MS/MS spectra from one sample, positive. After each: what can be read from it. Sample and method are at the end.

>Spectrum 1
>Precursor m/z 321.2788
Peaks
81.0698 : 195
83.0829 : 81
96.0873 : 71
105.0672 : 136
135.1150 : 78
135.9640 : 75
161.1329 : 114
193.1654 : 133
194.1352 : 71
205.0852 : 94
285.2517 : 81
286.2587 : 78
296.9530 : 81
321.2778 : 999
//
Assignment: C21H37O2+; most likely C21H36O2 as [M+H]+. No structure assigned. Observed at 5.9 min.

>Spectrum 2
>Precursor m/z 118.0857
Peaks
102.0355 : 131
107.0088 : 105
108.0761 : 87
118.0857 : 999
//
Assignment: Best ion formula, uncertain: C5H12NO2+. Observed at 6.1 min.

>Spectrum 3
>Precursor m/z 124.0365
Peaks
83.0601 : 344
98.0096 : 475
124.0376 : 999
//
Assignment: Best ion formula, uncertain: C4H7NNaO2+. A better scan would help confirm this. Observed at 7.5 min.

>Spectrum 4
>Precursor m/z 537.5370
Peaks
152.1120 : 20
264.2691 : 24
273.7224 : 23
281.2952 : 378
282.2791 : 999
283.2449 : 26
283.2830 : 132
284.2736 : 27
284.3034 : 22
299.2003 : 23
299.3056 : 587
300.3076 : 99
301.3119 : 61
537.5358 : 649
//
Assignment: [M+H]+ of C34H68N2O2; a weak lead is N-[2-(hexadecanoylamino)ethyl]hexadecanamide, CCCCCCCCCCCCCCCC(=O)NCCNC(=O)CCCCCCCCCCCCCCC or something close to it. Likely class: Fatty Acyls. Observed at 7.5 min.
Peaks: 281.2952 C18H37N2+ | 282.2791 C18H36NO+ | 299.3056 C18H39N2O+ | 537.5358 precursor
Candidates for C34H68N2O2 [M+H]+, with the chance of each: 66% N-[2-(hexadecanoylamino)ethyl]hexadecanamide, CCCCCCCCCCCCCCCC(=O)NCCNC(=O)CCCCCCCCCCCCCCC | 34% none of these

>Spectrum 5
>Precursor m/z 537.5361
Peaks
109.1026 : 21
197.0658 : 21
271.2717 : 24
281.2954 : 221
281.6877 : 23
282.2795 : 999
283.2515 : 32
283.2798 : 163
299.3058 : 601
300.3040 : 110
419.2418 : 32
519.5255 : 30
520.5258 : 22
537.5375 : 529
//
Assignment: [M+H]+ of C34H68N2O2; a weak lead is N-[2-(hexadecanoylamino)ethyl]hexadecanamide, CCCCCCCCCCCCCCCC(=O)NCCNC(=O)CCCCCCCCCCCCCCC or something close to it. Likely class: Fatty Acyls. A better scan would help confirm this. Observed at 7.5 min.
Peaks: 281.2954 C18H37N2+ | 282.2795 C18H36NO+ | 299.3058 C18H39N2O+ | 537.5375 precursor
Candidates for C34H68N2O2 [M+H]+, with the chance of each: 63% N-[2-(hexadecanoylamino)ethyl]hexadecanamide, CCCCCCCCCCCCCCCC(=O)NCCNC(=O)CCCCCCCCCCCCCCC | 37% none of these

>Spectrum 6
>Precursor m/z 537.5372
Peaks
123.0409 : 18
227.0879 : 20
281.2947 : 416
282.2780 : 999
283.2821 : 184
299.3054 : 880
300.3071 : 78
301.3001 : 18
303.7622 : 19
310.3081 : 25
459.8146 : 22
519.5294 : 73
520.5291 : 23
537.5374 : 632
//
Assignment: [M+H]+ of C34H68N2O2; a weak lead is N-[2-(hexadecanoylamino)ethyl]hexadecanamide, CCCCCCCCCCCCCCCC(=O)NCCNC(=O)CCCCCCCCCCCCCCC or something close to it. Likely class: Fatty Acyls. Observed at 7.5 min.
Peaks: 281.2947 C18H37N2+ | 282.2780 C18H36NO+ | 299.3054 C18H39N2O+ | 537.5374 precursor
Candidates for C34H68N2O2 [M+H]+, with the chance of each: 66% N-[2-(hexadecanoylamino)ethyl]hexadecanamide, CCCCCCCCCCCCCCCC(=O)NCCNC(=O)CCCCCCCCCCCCCCC | 34% none of these

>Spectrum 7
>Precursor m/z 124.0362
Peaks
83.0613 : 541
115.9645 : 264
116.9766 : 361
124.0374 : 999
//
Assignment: Best ion formula, uncertain: C4H7NNaO2+. A better scan would help confirm this. Observed at 7.5 min.

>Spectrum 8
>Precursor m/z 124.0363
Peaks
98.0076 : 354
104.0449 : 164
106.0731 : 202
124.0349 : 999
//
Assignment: Best ion formula, uncertain: C4H7NNaO2+. A better scan would help confirm this. Observed at 7.6 min.

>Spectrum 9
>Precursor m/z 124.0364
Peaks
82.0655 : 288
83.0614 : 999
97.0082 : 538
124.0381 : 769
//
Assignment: Best ion formula, uncertain: C4H7NNaO2+. A better scan would help confirm this. Observed at 7.6 min.

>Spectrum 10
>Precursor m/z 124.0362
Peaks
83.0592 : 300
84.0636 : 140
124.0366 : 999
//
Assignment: Best ion formula, uncertain: C4H7NNaO2+. A better scan would help confirm this. Observed at 7.7 min.

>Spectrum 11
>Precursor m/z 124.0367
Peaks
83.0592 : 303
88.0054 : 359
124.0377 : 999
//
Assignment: Best ion formula, uncertain: C4H7NNaO2+. A better scan would help confirm this. Observed at 7.7 min.

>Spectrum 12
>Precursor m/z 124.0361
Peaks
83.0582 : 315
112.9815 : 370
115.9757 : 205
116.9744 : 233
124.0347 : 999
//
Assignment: Best ion formula, uncertain: C4H7NNaO2+. A better scan would help confirm this. Observed at 7.7 min.

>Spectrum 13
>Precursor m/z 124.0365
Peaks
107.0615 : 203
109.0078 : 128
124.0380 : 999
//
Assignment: Best ion formula, uncertain: C4H7NNaO2+. A better scan would help confirm this. Observed at 7.7 min.

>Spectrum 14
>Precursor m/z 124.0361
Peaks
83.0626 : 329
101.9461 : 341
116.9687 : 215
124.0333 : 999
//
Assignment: Best ion formula, uncertain: C4H7NNaO2+. A better scan would help confirm this. Observed at 7.8 min.

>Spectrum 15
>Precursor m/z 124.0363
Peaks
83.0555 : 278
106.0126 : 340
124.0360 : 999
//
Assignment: Best ion formula, uncertain: C4H7NNaO2+. A better scan would help confirm this. Observed at 7.8 min.

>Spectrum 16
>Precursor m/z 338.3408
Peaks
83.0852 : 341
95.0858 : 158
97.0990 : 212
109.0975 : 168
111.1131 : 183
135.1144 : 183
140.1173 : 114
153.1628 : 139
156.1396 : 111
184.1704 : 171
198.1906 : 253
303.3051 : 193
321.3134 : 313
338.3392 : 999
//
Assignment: Likely the lipid FA 22:1 amide (C22H43NO, [M+H]+). Observed at 7.8 min.

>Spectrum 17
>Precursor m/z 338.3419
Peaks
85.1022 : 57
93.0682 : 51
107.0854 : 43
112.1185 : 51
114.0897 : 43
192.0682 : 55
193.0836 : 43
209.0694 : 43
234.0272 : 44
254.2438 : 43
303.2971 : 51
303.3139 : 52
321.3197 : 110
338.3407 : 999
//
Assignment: Best ion formula, uncertain: C22H44NO+. A better scan would help confirm this. Observed at 7.8 min.

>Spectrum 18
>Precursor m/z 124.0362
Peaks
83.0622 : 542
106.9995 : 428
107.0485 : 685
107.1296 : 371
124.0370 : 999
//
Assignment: Best ion formula, uncertain: C4H7NNaO2+. A better scan would help confirm this. Observed at 7.9 min.

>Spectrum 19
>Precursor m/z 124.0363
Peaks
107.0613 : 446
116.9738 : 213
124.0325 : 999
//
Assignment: Best ion formula, uncertain: C4H7NNaO2+. A better scan would help confirm this. Observed at 8.0 min.

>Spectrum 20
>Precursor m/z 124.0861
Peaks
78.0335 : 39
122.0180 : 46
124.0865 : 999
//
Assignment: Composition C6H10N3+; not identified further. A better scan would help confirm this. Observed at 8.2 min.

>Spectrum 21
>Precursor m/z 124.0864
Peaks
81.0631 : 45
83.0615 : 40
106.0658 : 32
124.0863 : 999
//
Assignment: Composition C6H10N3+; not identified further. A better scan would help confirm this. Observed at 8.3 min.

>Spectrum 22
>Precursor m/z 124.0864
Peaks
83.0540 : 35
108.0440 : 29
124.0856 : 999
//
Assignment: Best ion formula, uncertain: C6H10N3+. A better scan would help confirm this. Observed at 8.4 min.

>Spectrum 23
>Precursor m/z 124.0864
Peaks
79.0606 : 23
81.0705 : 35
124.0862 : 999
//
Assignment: Composition C6H10N3+; not identified further. A better scan would help confirm this. Observed at 8.4 min.

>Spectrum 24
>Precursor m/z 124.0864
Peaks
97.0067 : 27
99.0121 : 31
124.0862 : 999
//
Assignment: Best ion formula, uncertain: C6H10N3+. A better scan would help confirm this. Observed at 8.4 min.

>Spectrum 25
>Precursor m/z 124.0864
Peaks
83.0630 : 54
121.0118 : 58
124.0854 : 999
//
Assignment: Best ion formula, uncertain: C6H10N3+. A better scan would help confirm this. Observed at 8.4 min.

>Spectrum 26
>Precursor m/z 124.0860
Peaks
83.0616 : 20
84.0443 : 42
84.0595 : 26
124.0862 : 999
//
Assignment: Composition C6H10N3+; not identified further. A better scan would help confirm this. Observed at 8.6 min.

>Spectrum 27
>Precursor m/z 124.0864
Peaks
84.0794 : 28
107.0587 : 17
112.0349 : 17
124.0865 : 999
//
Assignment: C6H10N3+; most likely C6H9N3 as [M+H]+. No structure assigned. Observed at 8.6 min.

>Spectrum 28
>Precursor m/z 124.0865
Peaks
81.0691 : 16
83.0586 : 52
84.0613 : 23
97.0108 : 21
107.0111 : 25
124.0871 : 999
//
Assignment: Composition C6H10N3+; not identified further. A better scan would help confirm this. Observed at 8.7 min.

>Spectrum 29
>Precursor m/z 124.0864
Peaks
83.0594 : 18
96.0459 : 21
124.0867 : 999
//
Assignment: Composition C6H10N3+; not identified further. A better scan would help confirm this. Observed at 8.7 min.
